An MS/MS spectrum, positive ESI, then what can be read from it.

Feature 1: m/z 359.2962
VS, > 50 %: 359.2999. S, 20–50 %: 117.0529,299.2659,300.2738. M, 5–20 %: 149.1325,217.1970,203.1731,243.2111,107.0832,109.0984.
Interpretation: Low-mass fragments fit 149.1325 C11H17+. RT = 410 s

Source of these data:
Organism: Homo sapiens
MS platform: maXis
Preparation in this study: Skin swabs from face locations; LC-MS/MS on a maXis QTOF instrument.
This injection: treatment: Colgate facial cleanser; time: day 1, 4 hours after first use; material: facial skin swab
Data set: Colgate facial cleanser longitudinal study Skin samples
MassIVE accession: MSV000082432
